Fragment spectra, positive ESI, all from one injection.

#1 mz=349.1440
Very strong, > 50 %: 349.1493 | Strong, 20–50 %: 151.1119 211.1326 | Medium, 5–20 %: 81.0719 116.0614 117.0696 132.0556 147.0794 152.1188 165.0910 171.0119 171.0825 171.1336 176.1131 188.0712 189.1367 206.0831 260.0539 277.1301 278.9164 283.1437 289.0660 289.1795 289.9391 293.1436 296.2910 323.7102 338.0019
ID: Small ions: 151.1119 C10H15O+, 117.0696 C9H9+. Retention time: 252 s.

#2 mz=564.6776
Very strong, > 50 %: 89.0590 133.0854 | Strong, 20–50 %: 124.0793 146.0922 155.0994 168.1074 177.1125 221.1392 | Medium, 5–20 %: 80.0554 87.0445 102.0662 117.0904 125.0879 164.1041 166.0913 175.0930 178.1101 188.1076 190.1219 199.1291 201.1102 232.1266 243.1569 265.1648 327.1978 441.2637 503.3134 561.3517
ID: Small ions: 89.0590 C4H9O2+, 87.0445 C4H7O2+. Retention time: 232 s.

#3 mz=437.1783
Very strong, > 50 %: 437.1777 [precursor] | Strong, 20–50 %: 235.1334 [C14H19O3+] 317.1343 377.1596 [C20H25O7+ (loss of H5NaO2)] | Medium, 5–20 %: 84.0400 89.0596 [C4H9O2+] 97.0647 [C6H9O+] 99.0428 [C5H7O2+] 119.0546 129.0568 147.1038 175.1205 177.1116 [C8H17O4+] 187.0591 [C8H11O5+] 191.1472 209.1174 [C12H17O3+] 221.0743 225.0708 [C9H14NaO5+] 231.2073 236.1352 237.1473 [C14H21O3+] 245.0044 246.2253 270.1649 339.2766 401.1313 411.2154 421.3051
ID: Ion formula probably C20H30NaO9+. A better scan would help confirm this. (p = 0.83). Retention time: 252 s.

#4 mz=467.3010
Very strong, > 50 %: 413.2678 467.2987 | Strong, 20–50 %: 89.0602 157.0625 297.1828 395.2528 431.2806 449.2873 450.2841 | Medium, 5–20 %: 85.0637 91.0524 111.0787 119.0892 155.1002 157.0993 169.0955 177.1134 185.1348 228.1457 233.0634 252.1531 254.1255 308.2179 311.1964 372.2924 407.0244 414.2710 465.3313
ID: Ion formula probably C26H43O7+. A better scan would help confirm this. Retention time: 231 s.

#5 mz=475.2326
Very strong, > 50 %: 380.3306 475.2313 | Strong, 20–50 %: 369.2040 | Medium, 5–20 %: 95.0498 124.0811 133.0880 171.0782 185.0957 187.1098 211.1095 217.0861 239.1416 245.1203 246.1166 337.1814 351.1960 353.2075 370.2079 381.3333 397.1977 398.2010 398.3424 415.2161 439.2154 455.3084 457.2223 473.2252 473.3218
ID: Ion formula probably C26H35O8+. Retention time: 234 s.

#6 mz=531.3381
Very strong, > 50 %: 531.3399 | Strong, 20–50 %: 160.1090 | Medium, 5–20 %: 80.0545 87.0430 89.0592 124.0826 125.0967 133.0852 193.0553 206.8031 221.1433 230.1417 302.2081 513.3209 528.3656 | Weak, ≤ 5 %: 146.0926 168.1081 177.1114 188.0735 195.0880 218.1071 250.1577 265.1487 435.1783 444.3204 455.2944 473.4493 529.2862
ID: Small ions: 125.0967 C8H13O+, 89.0592 C4H9O2+, 87.0430 C4H7O2+. Retention time: 241 s.

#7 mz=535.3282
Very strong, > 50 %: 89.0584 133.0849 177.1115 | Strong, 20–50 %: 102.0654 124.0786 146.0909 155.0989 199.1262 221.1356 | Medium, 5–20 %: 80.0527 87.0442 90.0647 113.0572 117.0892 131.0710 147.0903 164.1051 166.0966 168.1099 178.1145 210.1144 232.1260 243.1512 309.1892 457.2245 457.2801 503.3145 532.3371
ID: Precursor loses C6H6 to 457.2801. Small ions: 146.0909 C5H12N3O2+, 89.0584 C4H9O2+, 87.0442 C4H7O2+. Retention time: 230 s.

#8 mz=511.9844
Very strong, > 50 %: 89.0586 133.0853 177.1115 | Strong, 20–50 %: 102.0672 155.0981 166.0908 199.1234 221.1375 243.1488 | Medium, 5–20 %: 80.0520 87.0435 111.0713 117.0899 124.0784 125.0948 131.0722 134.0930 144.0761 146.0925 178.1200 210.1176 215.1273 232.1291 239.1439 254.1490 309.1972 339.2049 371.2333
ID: Small ions: 89.0586 C4H9O2+, 87.0435 C4H7O2+. Retention time: 227 s.

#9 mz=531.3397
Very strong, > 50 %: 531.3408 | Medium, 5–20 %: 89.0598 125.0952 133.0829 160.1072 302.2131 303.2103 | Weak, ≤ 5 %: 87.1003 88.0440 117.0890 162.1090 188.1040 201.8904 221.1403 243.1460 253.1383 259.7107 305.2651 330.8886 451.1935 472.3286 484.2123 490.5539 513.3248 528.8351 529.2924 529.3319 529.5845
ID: Precursor loses H2O to 513.3248. Small ions: 89.0598 C4H9O2+. Retention time: 239 s.

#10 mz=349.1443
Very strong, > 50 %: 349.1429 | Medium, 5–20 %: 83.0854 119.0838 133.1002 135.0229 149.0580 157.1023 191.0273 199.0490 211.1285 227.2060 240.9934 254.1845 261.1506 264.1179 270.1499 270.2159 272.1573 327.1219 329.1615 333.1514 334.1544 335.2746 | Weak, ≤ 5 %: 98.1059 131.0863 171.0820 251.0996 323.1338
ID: Ion formula probably C18H19FN4NaO+. Another ion of the same compound would help confirm this. Retention time: 245 s.

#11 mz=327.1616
Very strong, > 50 %: 309.1507 [C18H18FN4+ (loss of H2O)] | Strong, 20–50 %: 327.1617 [precursor] | Medium, 5–20 %: 107.0493 [C7H7O+] 121.0629 147.0798 [C10H11O+] 310.1517 | Weak, ≤ 5 %: 103.0553 115.0558 133.0657 135.0621 135.0783 148.0848 151.1539 161.0932 162.1034 185.0282 186.0351 209.0716 225.0561 239.0769 245.1930 254.9665 258.9456 265.1820 272.1471 308.2347 311.1482 323.1203
ID: Likely formula C18H19FN4O ([M+H]+, ion C18H20FN4O+). A better scan would help confirm this. (p = 0.73). Retention time: 244 s.

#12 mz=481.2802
Very strong, > 50 %: 463.2681 [C26H39O7+ (loss of H2O)] 481.2792 [precursor] | Strong, 20–50 %: 427.2457 [C26H35O5+ (loss of 3 H2O)] 464.2727 [C26H40O7+•] 479.2067 | Medium, 5–20 %: 89.0579 99.0418 119.0853 [C9H11+] 133.0649 [C9H9O+] 133.0845 [C6H13O3+] 133.1010 [C10H13+] 155.0855 [C12H11+] 168.1088 173.1351 179.1092 181.1298 243.1514 260.8531 340.2420 348.2237 367.1863 [C23H27O4+] 367.2309 [C17H35O8+] 385.1937 409.2440 428.2195 428.2583 445.2597 479.3124
ID: Likely formula C26H40O8 ([M+H]+, ion C26H41O8+). A better scan would help confirm this. (p = 0.73). Retention time: 231 s.

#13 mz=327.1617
Very strong, > 50 %: 309.1502 [C18H18FN4+ (loss of H2O)] | Strong, 20–50 %: 327.1624 [precursor] | Medium, 5–20 %: 107.0489 [C7H7O+] 121.0631 147.0796 [C10H11O+] 161.0956 [C11H13O+] 185.0265 199.0458 310.1529 311.1493 | Weak, ≤ 5 %: 79.0535 95.0838 97.1030 116.0645 133.0648 [C9H9O+] 133.1017 160.0929 162.1016 172.0182 173.0118 175.1080 187.0625 203.0831 231.0701 245.1885 261.0941 263.1519 291.1367
ID: Likely formula C18H19FN4O ([M+H]+, ion C18H20FN4O+). A better scan would help confirm this. (p = 0.76). Retention time: 246 s.

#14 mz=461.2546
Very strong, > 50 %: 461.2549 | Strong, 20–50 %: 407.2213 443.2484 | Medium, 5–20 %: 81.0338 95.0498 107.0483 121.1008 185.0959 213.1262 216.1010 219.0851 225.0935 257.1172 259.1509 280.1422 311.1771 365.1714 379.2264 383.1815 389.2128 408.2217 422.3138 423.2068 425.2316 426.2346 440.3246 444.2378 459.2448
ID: The ion is C26H37O7+. A better scan would help confirm this. Retention time: 252 s.

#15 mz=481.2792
Very strong, > 50 %: 463.2688 [C26H39O7+ (loss of H2O)] 481.2793 [precursor] | Medium, 5–20 %: 409.2361 [C26H33O4+ (loss of H8O4)] 427.2465 [C26H35O5+ (loss of 3 H2O)] 445.2627 464.2718 | Weak, ≤ 5 %: 99.0438 [C5H7O2+] 133.0952 147.1159 [C11H15+] 171.1147 [C13H15+] 205.1206 [C13H17O2+] 217.1145 225.1264 [C16H17O+] 227.1404 [C16H19O+] 233.1532 [C15H21O2+] 273.1867 307.1700 325.1758 367.2260 [C24H31O3+] 385.2337 [C24H33O4+ (loss of C2H8O4)] 391.2244 [C26H31O3+ (loss of H10O5)] 399.2535 [C25H35O4+ (loss of CH6O4)] 403.2458 [C24H35O5+ (loss of C2H6O3)] 421.2583 [C24H37O6+ (loss of C2H4O2)] 422.2679 428.2539 435.2783 446.2600
ID: Likely formula C26H40O8 ([M+H]+, ion C26H41O8+). (p = 0.79). Retention time: 229 s.

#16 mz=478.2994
Very strong, > 50 %: 478.2958 [precursor] | Strong, 20–50 %: 380.3315 [C27H42N+ (loss of H2O4S)] 381.3335 | Medium, 5–20 %: 89.0595 102.0676 133.0828 146.0941 398.3379 [C27H44NO+ (loss of SO3)] 399.3468 476.3063 | Weak, ≤ 5 %: 80.0561 82.8906 134.0832 144.0769 152.0795 163.1126 166.0898 [C6H16NO2S+] 168.1048 177.1115 188.1039 209.7714 221.1142 221.1410 240.0492 257.8172 407.1355 431.1437 475.2581
ID: Ion formula probably C27H44NO4S+. A better scan would help confirm this. (p = 0.86). Retention time: 235 s.

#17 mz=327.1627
Very strong, > 50 %: 309.1517 [C18H18FN4+ (loss of H2O)] | Strong, 20–50 %: 327.1605 [precursor] | Medium, 5–20 %: 83.0854 [C6H11+] 101.0244 107.0490 [C7H7O+] 107.0840 [C8H11+] 108.0515 111.1169 [C8H15+] 121.0623 [C6H7N3+•] 147.0794 [C10H11O+] 161.1007 163.1068 183.0963 185.0247 186.0291 215.0883 275.1341 275.2010 293.1723 304.1085 310.1522 311.1521 | Weak, ≤ 5 %: 85.0977 145.1015 199.0143 212.0371 217.1542 245.1950
ID: Ion formula probably C18H20FN4O+. A better scan would help confirm this. (p = 0.71). Retention time: 243 s.

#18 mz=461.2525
Very strong, > 50 %: 461.2528 [precursor] | Strong, 20–50 %: 407.2205 [C26H31O4+ (loss of 3 H2O)] 443.2418 [C26H35O6+ (loss of H2O)] | Medium, 5–20 %: 81.0325 [C5H5O+] 171.0796 [C12H11O+] 189.0558 209.1506 211.1108 [C15H15O+] 229.0830 [C14H13O3+] 239.1432 [C17H19O+] 257.1182 361.2147 [C25H29O2+] 379.2226 [C25H31O3+ (loss of CH6O4)] 389.2082 [C26H29O3+ (loss of H8O4)] 408.2245 425.2304 [C26H33O5+ (loss of 2 H2O)] 426.2360 [C26H34O5+•] 444.2443 459.2668 | Weak, ≤ 5 %: 125.0939 235.1076 249.1299 259.0945 [C15H15O4+] 273.1576 346.1998 347.1627 [C23H23O3+] 349.1790 [C23H25O3+] 441.2298
ID: Likely formula C26H36O7 ([M+H]+, ion C26H37O7+). (p = 0.88). Retention time: 251 s.

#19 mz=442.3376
Very strong, > 50 %: 425.3088 [C21H45O8+ (loss of NH3)] | Strong, 20–50 %: 117.0900 [C6H13O2+] 175.1319 [C9H19O3+] 426.3146 | Medium, 5–20 %: 101.0594 [C5H9O2+] 102.0676 122.1104 131.0694 [C6H11O3+] 133.0786 135.0911 155.0994 161.0725 176.1343 177.1140 182.1092 [C14H14+•] 220.1263 225.1121 [C12H17O4+] 249.1142 255.8424 277.2058 294.2144 347.2457 358.8680 359.2396 375.1896 399.2205 430.7974 440.2435
ID: [M+NH4]+ of C21H44O8; a weak lead is PPG (7), CC(O)COC(C)COC(C)COC(C)COC(C)COC(C)COC(C)CO or something close to it. A better scan would help confirm this. (p = 0.59). Retention time: 243 s.
Possible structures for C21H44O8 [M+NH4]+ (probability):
  PPG (7), CC(O)COC(C)COC(C)COC(C)COC(C)COC(C)COC(C)CO 0.38
  CC(O)COCC(C)OCC(C)OCC(C)OCC(C)OCC(C)OCC(C)O 0.05
  other 0.57

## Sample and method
Organism or sample type: Homo sapiens
Mass spectrometer: maXis
Study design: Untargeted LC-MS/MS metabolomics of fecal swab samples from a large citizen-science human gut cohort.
Clinical group: unhealthy (not otherwise specified)
Material: feces
Extract: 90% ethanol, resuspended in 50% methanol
Study: AmericanGut3K dataset
Accession: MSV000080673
